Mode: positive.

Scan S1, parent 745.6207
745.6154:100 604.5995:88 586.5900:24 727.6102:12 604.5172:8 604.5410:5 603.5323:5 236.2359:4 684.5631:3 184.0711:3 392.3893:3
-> Losses from the precursor: H2O to 727.6102, C2H8NO4P to 604.5995. Elutes at 8.0 min.

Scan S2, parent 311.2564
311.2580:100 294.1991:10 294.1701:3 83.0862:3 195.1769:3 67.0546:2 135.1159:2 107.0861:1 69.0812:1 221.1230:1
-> Low-mass fragments fit 135.1159 C10H15+, 107.0861 C8H11+, 83.0862 C6H11+, 67.0546 C5H7+. Elutes at 8.5 min.

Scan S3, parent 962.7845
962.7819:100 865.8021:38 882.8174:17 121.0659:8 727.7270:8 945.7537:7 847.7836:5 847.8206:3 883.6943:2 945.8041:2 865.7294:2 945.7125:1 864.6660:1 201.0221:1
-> Losses from the precursor: NH3 to 945.7537, HPO3 to 882.8174. Elutes at 8.5 min.

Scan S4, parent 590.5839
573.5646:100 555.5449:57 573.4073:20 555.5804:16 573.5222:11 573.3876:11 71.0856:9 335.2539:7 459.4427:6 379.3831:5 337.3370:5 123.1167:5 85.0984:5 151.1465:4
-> Losses from the precursor: H2O + NH3 to 555.5449. Low-mass fragments fit 71.0856 C5H11+. Elutes at 8.6 min.

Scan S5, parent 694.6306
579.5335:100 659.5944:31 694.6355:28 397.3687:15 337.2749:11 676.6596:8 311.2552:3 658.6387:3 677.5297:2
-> C43H84NO5+; most likely C43H80O5 as [M+NH4]+. No structure assigned. Likely class: Glycerolipids. (p = 0.89). Elutes at 9.1 min.
Peak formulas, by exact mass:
  337.2749 C21H37O3+
  397.3687 C25H49O3+
  579.5335 C37H71O4+
  659.5944 C43H79O4+
  694.6355 precursor

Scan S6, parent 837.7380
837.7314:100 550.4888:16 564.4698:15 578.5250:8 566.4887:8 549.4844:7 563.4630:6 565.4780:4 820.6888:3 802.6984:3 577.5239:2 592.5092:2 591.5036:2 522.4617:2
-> Ion formula probably C51H98NO7+. The selected precursor is its M+1 isotope peak. Elutes at 9.1 min.

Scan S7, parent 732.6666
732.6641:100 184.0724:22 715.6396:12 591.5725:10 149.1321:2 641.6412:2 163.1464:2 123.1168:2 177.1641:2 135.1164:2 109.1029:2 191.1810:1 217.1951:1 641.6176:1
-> Losses from the precursor: NH3 to 715.6396. Low-mass fragments fit 149.1321 C11H17+, 135.1164 C10H15+, 123.1168 C9H15+. Elutes at 9.2 min.

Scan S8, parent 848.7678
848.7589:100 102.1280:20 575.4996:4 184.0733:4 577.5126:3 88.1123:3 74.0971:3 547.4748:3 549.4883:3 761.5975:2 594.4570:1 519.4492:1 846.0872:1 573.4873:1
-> Low-mass fragments fit 102.1280 C6H16N+, 88.1123 C5H14N+, 74.0971 C4H12N+. Elutes at 9.6 min.

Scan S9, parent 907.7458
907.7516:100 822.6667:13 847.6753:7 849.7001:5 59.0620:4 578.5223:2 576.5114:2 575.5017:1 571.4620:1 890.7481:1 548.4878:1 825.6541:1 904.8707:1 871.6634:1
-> Ion formula probably C57H99N2O6+. Another ion of the same compound would help confirm this. Elutes at 9.7 min.

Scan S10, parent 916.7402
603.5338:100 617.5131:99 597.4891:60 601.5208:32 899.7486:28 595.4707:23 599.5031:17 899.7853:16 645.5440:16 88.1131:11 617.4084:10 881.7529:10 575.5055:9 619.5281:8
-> Ion formula probably C59H98NO6+. (p = 0.76). Elutes at 9.8 min.
Peak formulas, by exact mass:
  595.4707 C39H63O4+
  597.4891 C39H65O4+
  599.5031 C39H67O4+
  601.5208 C39H69O4+
  603.5338 C39H71O4+
  617.4084 C39H55NO5+•
  617.5131 C39H69O5+
  619.5281 C39H71O5+
  645.5440 C41H73O5+

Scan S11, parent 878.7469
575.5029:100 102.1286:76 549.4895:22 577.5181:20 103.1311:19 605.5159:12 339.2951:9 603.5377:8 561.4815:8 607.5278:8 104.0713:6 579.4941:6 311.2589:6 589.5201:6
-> Low-mass fragments fit 104.0713 C4H10NO2+, 102.1286 C6H16N+. Elutes at 9.8 min.

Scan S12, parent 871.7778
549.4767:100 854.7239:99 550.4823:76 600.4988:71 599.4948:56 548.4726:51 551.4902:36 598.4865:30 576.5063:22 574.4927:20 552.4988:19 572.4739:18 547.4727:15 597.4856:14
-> Ion formula probably C56H103O6+. Another ion of the same compound would help confirm this. Elutes at 9.9 min.

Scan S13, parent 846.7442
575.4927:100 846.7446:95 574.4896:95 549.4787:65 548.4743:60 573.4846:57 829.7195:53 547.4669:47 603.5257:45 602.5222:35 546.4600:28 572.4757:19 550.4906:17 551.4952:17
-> Ion formula C53H98NO6+; adduct and structure open. The selected precursor is its M+2 isotope peak. Elutes at 10.0 min.

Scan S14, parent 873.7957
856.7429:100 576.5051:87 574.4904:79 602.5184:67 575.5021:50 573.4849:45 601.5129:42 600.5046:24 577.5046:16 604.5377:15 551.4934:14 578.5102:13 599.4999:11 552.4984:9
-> Ion formula probably C56H105O6+. Elutes at 10.0 min.

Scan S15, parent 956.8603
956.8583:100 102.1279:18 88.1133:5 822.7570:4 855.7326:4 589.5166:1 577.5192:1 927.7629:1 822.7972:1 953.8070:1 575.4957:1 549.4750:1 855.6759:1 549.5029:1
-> Ion formula probably C61H114NO6+. (p = 0.64). Elutes at 10.3 min.
Peak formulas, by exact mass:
  577.5192 C37H69O4+
  589.5166 C38H69O4+
  822.7570 C51H100NO6+
  956.8583 precursor

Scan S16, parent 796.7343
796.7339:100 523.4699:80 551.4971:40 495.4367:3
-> C49H98NO6+; most likely C49H94O6 as [M+NH4]+. No structure assigned. Likely class: Glycerolipids. This scan alone may not settle the call. (p = 0.81). Elutes at 10.3 min.
Peak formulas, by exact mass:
  523.4699 C33H63O4+
  796.7339 precursor

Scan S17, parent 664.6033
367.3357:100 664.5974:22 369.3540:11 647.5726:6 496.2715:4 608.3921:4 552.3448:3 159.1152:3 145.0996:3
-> Formula candidates: C45H78NO2+ (score 0.53, explains 38%). Top candidate: [M+NH4]+ of C45H74O2. If C45H78NO2+: main product ions: 647.5726 C45H75O2+, 367.3357 C27H43+. Elutes at 10.5 min.

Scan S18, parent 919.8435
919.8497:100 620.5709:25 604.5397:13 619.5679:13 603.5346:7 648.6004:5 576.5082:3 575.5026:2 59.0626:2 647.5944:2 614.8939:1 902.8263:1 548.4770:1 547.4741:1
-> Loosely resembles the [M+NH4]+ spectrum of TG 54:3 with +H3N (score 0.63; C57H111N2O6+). Elutes at 10.9 min.

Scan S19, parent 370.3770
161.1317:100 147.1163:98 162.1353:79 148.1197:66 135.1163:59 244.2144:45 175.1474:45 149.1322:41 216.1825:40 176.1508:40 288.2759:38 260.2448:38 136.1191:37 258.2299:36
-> Low-mass fragments fit 161.1317 C12H17+, 149.1322 C11H17+, 147.1163 C11H15+, 135.1163 C10H15+. Elutes at 11.0 min.

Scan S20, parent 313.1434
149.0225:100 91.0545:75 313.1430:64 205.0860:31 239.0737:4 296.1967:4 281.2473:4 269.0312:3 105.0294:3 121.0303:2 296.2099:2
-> Likely Benzyl butyl phthalate, CCCCOC(=O)c1ccccc1C(=O)OCc1ccccc1 or a close isomer (C19H20O4, [M+H]+). Likely class: Benzene and substituted derivatives. (p = 0.81). Elutes at 12.3 min.
Candidates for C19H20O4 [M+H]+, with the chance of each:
  Benzyl butyl phthalate, CCCCOC(=O)c1ccccc1C(=O)OCc1ccccc1 0.45
  other 0.55
Peak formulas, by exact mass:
  91.0545 C7H7+
  149.0225 C8H5O3+
  205.0860 C12H13O3+
  313.1430 precursor

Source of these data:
Method: QTOF positive mode
Run type: pooled QC
Data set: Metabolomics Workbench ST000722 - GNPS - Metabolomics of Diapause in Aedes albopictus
